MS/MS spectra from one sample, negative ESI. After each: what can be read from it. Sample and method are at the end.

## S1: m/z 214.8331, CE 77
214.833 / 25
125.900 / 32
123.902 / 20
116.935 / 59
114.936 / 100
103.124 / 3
Likely inorganic or metal-containing ion. Estimated probability 0.80. Eluted at 16.1 min.

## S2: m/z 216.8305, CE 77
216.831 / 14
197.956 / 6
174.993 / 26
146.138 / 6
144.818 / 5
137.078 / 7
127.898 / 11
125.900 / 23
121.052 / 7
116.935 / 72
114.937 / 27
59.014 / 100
Likely inorganic or metal-containing ion. Estimated probability 0.80. The spectrum may be mixed. Eluted at 16.1 min.

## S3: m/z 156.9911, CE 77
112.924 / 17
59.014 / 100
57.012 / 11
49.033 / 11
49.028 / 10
Mass differences fit H3PO4 to 59.014. The spectrum may be mixed. Eluted at 16.1 min.

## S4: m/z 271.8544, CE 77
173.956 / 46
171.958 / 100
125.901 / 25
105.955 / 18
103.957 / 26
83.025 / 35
Likely inorganic or metal-containing ion. Estimated probability 0.80. Eluted at 16.1 min.

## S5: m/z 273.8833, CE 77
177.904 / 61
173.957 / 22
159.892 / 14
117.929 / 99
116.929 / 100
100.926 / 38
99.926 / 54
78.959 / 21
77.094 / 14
Likely inorganic or metal-containing ion. Estimated probability 0.80. The spectrum may be mixed. Eluted at 16.4 min.

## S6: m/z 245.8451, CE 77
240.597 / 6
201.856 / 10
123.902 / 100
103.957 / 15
Likely inorganic or metal-containing ion. Estimated probability 0.80. Eluted at 16.4 min.

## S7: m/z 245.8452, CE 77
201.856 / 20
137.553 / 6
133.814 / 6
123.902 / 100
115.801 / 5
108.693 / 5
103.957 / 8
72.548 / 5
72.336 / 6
Likely inorganic or metal-containing ion. Estimated probability 0.80. Eluted at 16.6 min.

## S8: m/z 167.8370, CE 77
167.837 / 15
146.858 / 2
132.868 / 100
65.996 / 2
Likely inorganic or metal-containing ion. Estimated probability 0.65. Eluted at 16.8 min.

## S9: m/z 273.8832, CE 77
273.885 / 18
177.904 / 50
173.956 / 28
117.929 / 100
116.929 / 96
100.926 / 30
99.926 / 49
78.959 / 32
Likely inorganic or metal-containing ion. Estimated probability 0.80. The spectrum may be mixed. Eluted at 16.9 min.

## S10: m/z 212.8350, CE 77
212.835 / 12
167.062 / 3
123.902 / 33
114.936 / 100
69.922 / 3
Likely inorganic or metal-containing ion. Estimated probability 0.65. Eluted at 16.9 min.

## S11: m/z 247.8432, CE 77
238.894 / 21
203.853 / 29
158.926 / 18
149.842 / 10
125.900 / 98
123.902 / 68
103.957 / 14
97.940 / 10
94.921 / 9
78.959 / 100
Likely inorganic or metal-containing ion. Estimated probability 0.80. The spectrum may be mixed. Eluted at 17.0 min.

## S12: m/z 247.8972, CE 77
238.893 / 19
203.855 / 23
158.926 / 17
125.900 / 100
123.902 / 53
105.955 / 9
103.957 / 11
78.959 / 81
Likely inorganic or metal-containing ion. Estimated probability 0.80. Eluted at 17.3 min.

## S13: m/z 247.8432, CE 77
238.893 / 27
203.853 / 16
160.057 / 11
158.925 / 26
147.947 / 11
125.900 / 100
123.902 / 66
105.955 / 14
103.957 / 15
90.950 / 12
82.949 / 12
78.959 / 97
Likely inorganic or metal-containing ion. Estimated probability 0.80. The spectrum may be mixed. Eluted at 17.4 min.

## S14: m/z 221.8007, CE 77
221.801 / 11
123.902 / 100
Likely inorganic or metal-containing ion. Estimated probability 0.65. Eluted at 17.4 min.

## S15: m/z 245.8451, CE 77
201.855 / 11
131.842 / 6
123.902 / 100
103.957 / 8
Likely inorganic or metal-containing ion. Estimated probability 0.80. Eluted at 17.5 min.

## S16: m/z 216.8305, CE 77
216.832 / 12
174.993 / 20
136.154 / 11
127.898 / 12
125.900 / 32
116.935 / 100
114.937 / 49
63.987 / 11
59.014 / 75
Likely inorganic or metal-containing ion. Estimated probability 0.80. Eluted at 17.9 min.

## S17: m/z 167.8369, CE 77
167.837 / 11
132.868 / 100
Likely inorganic or metal-containing ion. This scan alone may not settle the call. Estimated probability 0.77. Eluted at 17.9 min.

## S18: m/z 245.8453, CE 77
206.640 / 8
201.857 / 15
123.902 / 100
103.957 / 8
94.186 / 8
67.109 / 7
Likely inorganic or metal-containing ion. Estimated probability 0.80. Eluted at 18.0 min.

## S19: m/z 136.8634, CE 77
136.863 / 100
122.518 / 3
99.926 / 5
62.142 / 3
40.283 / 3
Likely inorganic or metal-containing ion. This scan alone may not settle the call. Estimated probability 0.78. Eluted at 18.0 min.

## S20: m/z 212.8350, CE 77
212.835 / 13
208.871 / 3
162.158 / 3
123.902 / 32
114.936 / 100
Likely inorganic or metal-containing ion. Estimated probability 0.65. Eluted at 18.0 min.

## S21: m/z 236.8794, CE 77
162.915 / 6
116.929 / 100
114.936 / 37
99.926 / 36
Likely inorganic or metal-containing ion. Estimated probability 0.80. The spectrum may be mixed. Eluted at 18.0 min.

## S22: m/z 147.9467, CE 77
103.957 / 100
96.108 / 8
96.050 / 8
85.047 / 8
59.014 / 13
Mass differences fit CO2 to 103.957. Eluted at 18.2 min.

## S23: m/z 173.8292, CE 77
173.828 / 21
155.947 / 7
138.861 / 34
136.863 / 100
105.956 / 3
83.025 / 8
Likely inorganic or metal-containing ion. Estimated probability 0.80. Eluted at 18.3 min.

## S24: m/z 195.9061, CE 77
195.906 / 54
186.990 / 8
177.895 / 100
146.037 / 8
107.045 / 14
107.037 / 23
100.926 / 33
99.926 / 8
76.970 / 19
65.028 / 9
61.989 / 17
Mass differences fit H2O to 177.895. Eluted at 18.3 min.

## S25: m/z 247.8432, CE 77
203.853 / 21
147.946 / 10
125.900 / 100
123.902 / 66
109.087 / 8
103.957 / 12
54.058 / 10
Likely inorganic or metal-containing ion. Estimated probability 0.80. Eluted at 18.4 min.

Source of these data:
Acquired on: Thermo Orbitrap Exploris 240
Run type: blank
Sample: material: Bacterial cells
Dataset: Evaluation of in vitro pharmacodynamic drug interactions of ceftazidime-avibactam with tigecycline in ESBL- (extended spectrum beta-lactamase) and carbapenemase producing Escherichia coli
